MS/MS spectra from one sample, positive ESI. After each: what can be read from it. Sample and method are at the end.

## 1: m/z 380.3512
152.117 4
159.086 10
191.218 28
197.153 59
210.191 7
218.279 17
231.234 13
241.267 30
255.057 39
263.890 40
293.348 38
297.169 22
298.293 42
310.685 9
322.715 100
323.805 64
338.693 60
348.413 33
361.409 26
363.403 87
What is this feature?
Tentative composition C22H47NNaO2+. This ion alone may not settle the call. Much of the strong signal is not assigned to this ion. RT 766 s.

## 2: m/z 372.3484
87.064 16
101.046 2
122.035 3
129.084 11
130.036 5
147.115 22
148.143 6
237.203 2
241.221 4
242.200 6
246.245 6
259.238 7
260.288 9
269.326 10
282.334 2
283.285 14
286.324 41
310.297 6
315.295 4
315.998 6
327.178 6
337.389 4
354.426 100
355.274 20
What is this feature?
Tentative composition C22H46NO3+. Much of the strong signal is not assigned to this ion. RT 767 s.

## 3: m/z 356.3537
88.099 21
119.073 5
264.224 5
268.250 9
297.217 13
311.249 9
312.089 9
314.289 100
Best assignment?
Tentative composition C22H46NO2+. Much of the strong signal is not assigned to this ion. RT 768 s.

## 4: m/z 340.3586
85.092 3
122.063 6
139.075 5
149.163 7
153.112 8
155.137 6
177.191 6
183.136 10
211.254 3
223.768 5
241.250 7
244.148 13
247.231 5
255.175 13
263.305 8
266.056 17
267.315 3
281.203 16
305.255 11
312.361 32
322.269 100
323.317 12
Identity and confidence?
Tentative composition C22H46NO+. This ion alone may not settle the call. Much of the strong signal is not assigned to this ion. RT 770 s.

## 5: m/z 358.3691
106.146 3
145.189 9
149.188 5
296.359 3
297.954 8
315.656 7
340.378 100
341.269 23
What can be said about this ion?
Tentative composition C22H48NO2+. Much of the strong signal is not assigned to this ion. RT 771 s.

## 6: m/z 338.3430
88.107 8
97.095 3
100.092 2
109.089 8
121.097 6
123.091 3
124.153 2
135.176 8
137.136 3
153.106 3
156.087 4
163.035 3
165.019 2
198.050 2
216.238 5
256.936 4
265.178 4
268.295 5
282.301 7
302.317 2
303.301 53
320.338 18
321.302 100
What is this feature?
Tentative composition C22H44NO+. RT 772 s.

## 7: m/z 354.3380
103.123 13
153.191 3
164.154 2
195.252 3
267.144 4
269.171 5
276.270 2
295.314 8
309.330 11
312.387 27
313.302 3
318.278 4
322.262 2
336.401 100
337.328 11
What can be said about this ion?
Tentative composition C22H44NO2+. This scan alone may not settle the call. Much of the strong signal is not assigned to this ion. RT 775 s.

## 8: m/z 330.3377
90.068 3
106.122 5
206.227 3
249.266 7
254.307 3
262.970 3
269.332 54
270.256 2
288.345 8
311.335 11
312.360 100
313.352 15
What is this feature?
Tentative composition C20H44NO2+. Much of the strong signal is not assigned to this ion. RT 776 s.

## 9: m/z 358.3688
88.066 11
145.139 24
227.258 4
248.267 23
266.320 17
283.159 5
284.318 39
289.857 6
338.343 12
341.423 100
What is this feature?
Tentative composition C22H48NO2+. Much of the strong signal is not assigned to this ion. RT 781 s.

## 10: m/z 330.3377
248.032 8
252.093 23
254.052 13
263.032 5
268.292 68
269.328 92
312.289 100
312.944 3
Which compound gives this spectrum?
Tentative composition C20H44NO2+. This scan alone may not settle the call. Much of the strong signal is not assigned to this ion. RT 786 s.

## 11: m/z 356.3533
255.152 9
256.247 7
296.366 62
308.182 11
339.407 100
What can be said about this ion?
Composition C22H46NO2+; not identified further. Much of the strong signal is not assigned to this ion. RT 788 s.

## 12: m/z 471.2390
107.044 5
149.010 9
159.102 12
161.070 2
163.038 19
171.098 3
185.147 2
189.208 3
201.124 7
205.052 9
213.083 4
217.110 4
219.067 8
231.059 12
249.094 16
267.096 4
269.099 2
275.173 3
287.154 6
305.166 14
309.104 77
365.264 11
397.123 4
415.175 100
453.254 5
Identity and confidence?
Composition C27H35O7+; not identified further. This scan alone may not settle the call. RT 789 s.

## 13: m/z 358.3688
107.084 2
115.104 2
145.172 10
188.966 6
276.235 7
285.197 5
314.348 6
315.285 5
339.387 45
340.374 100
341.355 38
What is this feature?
Tentative composition C22H48NO2+. Much of the strong signal is not assigned to this ion. RT 791 s.

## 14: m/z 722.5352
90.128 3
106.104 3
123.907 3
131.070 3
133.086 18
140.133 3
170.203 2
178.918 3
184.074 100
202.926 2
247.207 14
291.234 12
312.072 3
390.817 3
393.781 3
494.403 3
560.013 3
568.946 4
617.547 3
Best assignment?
Probably PS O-32:0, C38H76NO9P, as [M+H]+. RT 796 s.
Annotated peaks: 184.074 = C5H15NO4P+ | 247.207 = C17H27O+ | 291.234 = C19H31O2+

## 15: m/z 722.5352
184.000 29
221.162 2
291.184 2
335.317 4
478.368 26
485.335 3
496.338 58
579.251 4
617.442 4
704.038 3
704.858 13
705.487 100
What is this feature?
Tentative composition C38H77NO9P+. This scan alone may not settle the call. RT 796 s.

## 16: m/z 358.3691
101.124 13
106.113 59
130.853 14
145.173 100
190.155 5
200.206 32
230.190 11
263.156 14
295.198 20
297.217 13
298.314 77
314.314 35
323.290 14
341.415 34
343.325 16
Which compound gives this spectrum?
Tentative composition C22H48NO2+. RT 800 s.

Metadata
Organism: Homo sapiens
Acquired on: LTQ Orbitrap Velos
Sample: strain: HEK293T; treatment: viral protein orf7b plasmid; material: cells; time: 48 h
Title: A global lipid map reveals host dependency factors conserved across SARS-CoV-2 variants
